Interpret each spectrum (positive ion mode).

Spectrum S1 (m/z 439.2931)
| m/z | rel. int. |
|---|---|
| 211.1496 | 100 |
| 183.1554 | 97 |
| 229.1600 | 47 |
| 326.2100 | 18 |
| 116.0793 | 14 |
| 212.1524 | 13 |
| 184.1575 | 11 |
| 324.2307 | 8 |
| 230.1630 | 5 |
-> Ion C22H39N4O5+, likely [M+H]+ of C22H38N4O5; structure open. A better scan would help confirm this. (p = 0.75). Observed at 3.2 min.
Fragment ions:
  211.1496 C16H19+
  229.1600 C16H21O+
  324.2307 C17H30N3O3+ (loss of C5H9NO2)

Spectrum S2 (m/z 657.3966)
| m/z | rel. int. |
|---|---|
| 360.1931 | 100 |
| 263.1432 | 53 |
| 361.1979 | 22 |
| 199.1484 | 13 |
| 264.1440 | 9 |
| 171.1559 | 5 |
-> [M+H]+ of C34H52N6O7; probably CC(C)C(N)C(=O)NC(C(=O)NC(C(=O)N1CCCC1C(=O)N1CCCC1C(=O)NC(Cc1ccccc1)C(=O)O)C(C)C)C(C)C or a near isomer. Likely class: Polypeptides. (p = 0.72). Observed at 3.7 min.
Fragment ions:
  199.1484 C15H19+
Chance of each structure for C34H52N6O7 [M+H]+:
  0.72 CC(C)C(N)C(=O)NC(C(=O)NC(C(=O)N1CCCC1C(=O)N1CCCC1C(=O)NC(Cc1ccccc1)C(=O)O)C(C)C)C(C)C
  0.28 not listed

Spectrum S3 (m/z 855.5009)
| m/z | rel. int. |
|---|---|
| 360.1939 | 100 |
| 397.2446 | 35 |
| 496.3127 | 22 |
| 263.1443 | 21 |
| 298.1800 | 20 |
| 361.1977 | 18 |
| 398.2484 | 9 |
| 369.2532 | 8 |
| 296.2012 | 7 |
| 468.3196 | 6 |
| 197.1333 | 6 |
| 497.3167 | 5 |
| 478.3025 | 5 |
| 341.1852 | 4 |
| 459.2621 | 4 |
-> Ion C43H67N8O10+, likely [M+H]+ of C43H66N8O10; structure open. (p = 0.72). Observed at 3.8 min.
Fragment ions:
  197.1333 C15H17+
  263.1443 C19H19O+
Chance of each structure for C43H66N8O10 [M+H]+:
  0.16 CC(C)C(NC(=O)C(NC(=O)C1CCCN1C(=O)C(N)C(C)O)C(C)C)C(=O)NC(C(=O)N1CCCC1C(=O)N1CCCC1C(=O)NC(Cc1ccccc1)C(=O)O)C(C)C
  0.84 not listed

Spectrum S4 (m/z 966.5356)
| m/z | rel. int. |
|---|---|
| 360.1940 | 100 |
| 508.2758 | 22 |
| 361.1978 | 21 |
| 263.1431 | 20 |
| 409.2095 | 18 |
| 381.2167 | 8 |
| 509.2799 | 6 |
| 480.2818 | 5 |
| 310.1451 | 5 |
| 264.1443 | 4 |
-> Tentative composition C48H72N9O12+. A better scan would help confirm this. (p = 0.70). Observed at 4.1 min.

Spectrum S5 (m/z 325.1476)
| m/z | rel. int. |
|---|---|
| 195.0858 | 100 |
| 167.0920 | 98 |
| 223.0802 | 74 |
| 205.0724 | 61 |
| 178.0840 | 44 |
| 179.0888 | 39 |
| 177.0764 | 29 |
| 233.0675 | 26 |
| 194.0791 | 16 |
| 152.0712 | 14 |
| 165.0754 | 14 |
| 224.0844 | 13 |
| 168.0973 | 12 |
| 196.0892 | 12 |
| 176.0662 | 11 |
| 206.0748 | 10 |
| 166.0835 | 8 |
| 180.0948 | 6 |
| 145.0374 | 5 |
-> Tentative composition C20H21O4+. A better scan would help confirm this. Some main peaks are unassigned, so the spectrum may be mixed. Observed at 7.1 min.

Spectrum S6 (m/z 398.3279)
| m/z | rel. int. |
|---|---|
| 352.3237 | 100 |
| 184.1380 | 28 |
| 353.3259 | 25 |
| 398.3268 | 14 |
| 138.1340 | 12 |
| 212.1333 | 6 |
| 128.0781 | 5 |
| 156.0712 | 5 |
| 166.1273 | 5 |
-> Tentative composition C23H44NO4+. (p = 0.73). Observed at 7.2 min.
Fragment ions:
  352.3237 C22H42NO2+ (loss of CH2O2)
  398.3268 C23H44NO4+ (precursor)

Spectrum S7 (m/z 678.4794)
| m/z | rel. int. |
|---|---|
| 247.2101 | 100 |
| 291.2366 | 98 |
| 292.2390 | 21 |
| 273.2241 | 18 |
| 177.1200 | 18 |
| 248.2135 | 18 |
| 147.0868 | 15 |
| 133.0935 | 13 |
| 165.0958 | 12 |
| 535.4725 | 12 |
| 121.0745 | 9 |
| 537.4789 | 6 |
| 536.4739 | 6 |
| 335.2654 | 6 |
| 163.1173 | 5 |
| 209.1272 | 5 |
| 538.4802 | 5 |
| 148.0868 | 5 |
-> Tentative composition C35H68NO11+. A better scan would help confirm this. Observed at 7.6 min.

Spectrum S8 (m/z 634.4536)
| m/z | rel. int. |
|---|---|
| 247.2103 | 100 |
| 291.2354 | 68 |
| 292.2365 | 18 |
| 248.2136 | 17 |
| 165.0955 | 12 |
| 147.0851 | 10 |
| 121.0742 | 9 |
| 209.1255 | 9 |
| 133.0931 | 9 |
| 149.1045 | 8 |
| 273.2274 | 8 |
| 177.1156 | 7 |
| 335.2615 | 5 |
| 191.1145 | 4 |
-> The ion is C33H64NO10+. A better scan would help confirm this. Some main peaks are unassigned, so the spectrum may be mixed. Observed at 7.6 min.

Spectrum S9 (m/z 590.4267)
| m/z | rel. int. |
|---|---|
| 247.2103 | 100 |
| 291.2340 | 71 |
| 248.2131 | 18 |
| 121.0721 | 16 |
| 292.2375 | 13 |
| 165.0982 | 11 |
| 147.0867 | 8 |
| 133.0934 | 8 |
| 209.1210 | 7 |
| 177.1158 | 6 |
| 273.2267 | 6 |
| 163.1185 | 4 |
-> Tentative composition C31H60NO9+. Observed at 7.7 min.

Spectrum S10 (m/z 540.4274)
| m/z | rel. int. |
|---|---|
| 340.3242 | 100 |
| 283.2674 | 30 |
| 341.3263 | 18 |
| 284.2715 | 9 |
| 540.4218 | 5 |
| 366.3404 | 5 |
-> Ion C31H58NO6+, likely [M+H]+ of C31H57NO6; structure open. Likely class: Fatty Acyls. (p = 0.81). Observed at 8.1 min.
Fragment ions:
  283.2674 C18H35O2+
  340.3242 C21H42NO2+
  366.3404 C23H44NO2+ (loss of C8H14O4)
Chance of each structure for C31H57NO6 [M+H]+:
  0.23 CCCCCCCCCCCCCCCC(=O)OCCN1C(C)(C)CC(OC(=O)CCC(=O)O)CC1(C)C (in silico)
  0.77 not listed

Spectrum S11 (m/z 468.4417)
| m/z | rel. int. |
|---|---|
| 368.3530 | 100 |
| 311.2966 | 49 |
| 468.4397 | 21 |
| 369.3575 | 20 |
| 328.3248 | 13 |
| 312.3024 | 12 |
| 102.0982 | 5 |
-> Tentatively CCCCCCCCCCCCCCCCCC(=O)OCCN1C(C)(C)CC(O)CC1(C)C or a related isomer (C29H57NO3, [M+H]+). Likely class: Fatty Acyls. (p = 0.63). Observed at 8.8 min.
Fragment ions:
  311.2966 C20H39O2+ (loss of C9H19NO)
  328.3248 C20H42NO2+ (loss of C9H16O)
  368.3530 C23H46NO2+ (loss of C6H12O)
  468.4397 C29H58NO3+ (precursor)
Chance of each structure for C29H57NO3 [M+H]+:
  0.63 CCCCCCCCCCCCCCCCCC(=O)OCCN1C(C)(C)CC(O)CC1(C)C
  0.37 not listed

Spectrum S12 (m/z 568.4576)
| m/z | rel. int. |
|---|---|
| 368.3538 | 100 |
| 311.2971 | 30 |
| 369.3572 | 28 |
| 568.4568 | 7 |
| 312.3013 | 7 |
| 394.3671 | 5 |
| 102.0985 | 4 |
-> Ion C33H62NO6+, likely [M+H]+ of C33H61NO6; structure open. (p = 0.84). Observed at 8.8 min.
Fragment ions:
  311.2971 C20H39O2+
  368.3538 C23H46NO2+
  394.3671 C25H48NO2+ (loss of C8H14O4)
  568.4568 C33H62NO6+ (precursor)
Chance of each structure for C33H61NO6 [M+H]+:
  0.21 CCCCCCCCCCCCCCCCCC(=O)OCCN1C(C)(C)CC(OC(=O)CCC(=O)O)CC1(C)C (in silico)
  0.79 not listed

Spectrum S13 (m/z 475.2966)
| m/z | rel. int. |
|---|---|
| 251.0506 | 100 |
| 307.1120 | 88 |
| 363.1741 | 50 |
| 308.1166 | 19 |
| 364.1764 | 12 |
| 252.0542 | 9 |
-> Ion C28H44O4P+, likely [M+H]+ of C28H43O4P; structure open. Likely class: Organic phosphoric acids and derivatives. (p = 0.89). Observed at 9.2 min.
Fragment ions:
  307.1120 C16H20O4P+ (loss of C12H24)
  363.1741 C20H28O4P+ (loss of C8H16)
Chance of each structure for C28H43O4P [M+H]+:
  0.30 bis(2,4-ditert-butylphenyl) hydrogen phosphate, CC(C)(C)c1ccc(OP(=O)(O)Oc2ccc(C(C)(C)C)cc2C(C)(C)C)c(C(C)(C)C)c1
  0.07 bis(2,6-ditert-butylphenyl) hydrogen phosphate, CC(C)(C)c1cccc(C(C)(C)C)c1OP(=O)(O)Oc1c(C(C)(C)C)cccc1C(C)(C)C
  0.04 CC(C)(C)CC(C)(C)c1ccc(OP(=O)(O)Oc2ccc(C(C)(C)CC(C)(C)C)cc2)cc1
  0.03 bis(3,5-ditert-butylphenyl) hydrogen phosphate, CC(C)(C)c1cc(OP(=O)(O)Oc2cc(C(C)(C)C)cc(C(C)(C)C)c2)cc(C(C)(C)C)c1
  0.56 not listed

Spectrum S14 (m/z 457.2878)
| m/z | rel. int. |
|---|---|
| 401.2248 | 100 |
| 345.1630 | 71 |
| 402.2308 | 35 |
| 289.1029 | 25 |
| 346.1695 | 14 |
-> Tentative composition C28H42O3P+. (p = 0.71). Observed at 9.9 min.
Fragment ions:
  289.1029 C16H18O3P+ (loss of C12H24)
  345.1630 C20H26O3P+ (loss of C8H16)
  401.2248 C24H34O3P+ (loss of C4H8)
Chance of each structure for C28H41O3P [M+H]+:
  0.27 CC(C)(C)c1cc(C(C)(C)C)c2op(O)oc3c(C(C)(C)C)cc(C(C)(C)C)cc3c2c1
  0.73 not listed

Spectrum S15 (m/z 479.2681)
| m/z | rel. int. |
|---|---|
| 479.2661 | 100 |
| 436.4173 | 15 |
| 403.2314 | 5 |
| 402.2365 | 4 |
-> Tentative composition C28H41NaO3P+. This ion alone may not settle the call. Observed at 9.9 min.

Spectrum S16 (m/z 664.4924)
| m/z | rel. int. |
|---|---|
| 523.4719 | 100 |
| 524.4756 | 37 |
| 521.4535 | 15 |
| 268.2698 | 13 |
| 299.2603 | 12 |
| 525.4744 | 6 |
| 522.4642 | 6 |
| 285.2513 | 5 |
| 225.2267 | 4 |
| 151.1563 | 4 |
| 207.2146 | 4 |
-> Tentative composition C35H71NO8P+. Likely class: Glycerophospholipids. A better scan would help confirm this. (p = 0.89). Observed at 9.9 min.
Fragment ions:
  299.2603 C18H35O3+
  522.4642 C29H65NO4P+ (loss of C6H6O4)
  523.4719 C33H63O4+ (loss of C2H8NO4P)

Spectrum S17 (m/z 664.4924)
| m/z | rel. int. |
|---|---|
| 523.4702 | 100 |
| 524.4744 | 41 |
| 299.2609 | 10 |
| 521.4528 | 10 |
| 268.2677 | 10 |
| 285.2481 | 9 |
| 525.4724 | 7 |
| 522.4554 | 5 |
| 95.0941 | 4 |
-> Likely the lipid PE 30:0 (C35H70NO8P, [M+H]+). A better scan would help confirm this. (p = 0.84). Observed at 10.4 min.
Fragment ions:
  268.2677 C17H34NO+
  299.2609 C18H35O3+

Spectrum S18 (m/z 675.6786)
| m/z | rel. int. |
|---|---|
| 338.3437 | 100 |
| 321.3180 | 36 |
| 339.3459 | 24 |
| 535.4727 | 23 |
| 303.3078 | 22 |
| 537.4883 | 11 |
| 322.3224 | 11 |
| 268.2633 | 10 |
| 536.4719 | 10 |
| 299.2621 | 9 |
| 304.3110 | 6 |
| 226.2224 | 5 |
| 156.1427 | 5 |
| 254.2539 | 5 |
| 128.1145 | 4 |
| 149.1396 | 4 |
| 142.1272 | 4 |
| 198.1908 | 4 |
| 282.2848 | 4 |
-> Tentatively the lipid FA 22:1 amide (C22H43NO, [2M+H]+). This ion alone may not settle the call. (p = 0.65). Observed at 10.6 min.
Fragment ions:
  268.2633 C17H34NO+
  303.3078 C22H39+
  321.3180 C22H41O+
  338.3437 C22H44NO+

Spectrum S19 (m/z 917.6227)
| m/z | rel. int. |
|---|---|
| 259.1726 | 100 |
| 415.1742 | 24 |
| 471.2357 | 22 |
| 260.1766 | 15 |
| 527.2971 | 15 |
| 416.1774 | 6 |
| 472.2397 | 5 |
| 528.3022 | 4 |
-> Likely CC(C)(C)c1cc(CCC(=O)OCC(CO)(COC(=O)CCc2cc(C(C)(C)C)c(O)c(C(C)(C)C)c2)COC(=O)CCc2cc(C(C)(C)C)c(O)c(C(C)(C)C)c2)cc(C(C)(C)C)c1O (C56H84O10, [M+H]+). (p = 0.72). Observed at 10.8 min.
Fragment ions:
  259.1726 C17H23O2+
  527.2971 C31H43O7+
Chance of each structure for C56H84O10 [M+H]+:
  0.72 CC(C)(C)c1cc(CCC(=O)OCC(CO)(COC(=O)CCc2cc(C(C)(C)C)c(O)c(C(C)(C)C)c2)COC(=O)CCc2cc(C(C)(C)C)c(O)c(C(C)(C)C)c2)cc(C(C)(C)C)c1O
  0.28 not listed

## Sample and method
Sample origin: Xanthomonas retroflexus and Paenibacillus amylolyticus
MS platform: microTOF LC
Preparation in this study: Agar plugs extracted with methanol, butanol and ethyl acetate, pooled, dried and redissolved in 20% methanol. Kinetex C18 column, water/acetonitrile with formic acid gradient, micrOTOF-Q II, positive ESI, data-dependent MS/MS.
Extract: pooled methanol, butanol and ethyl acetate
Time: 24 h
Medium: 50% tryptic soy agar
Treatment: co-culture interaction zone
Dataset: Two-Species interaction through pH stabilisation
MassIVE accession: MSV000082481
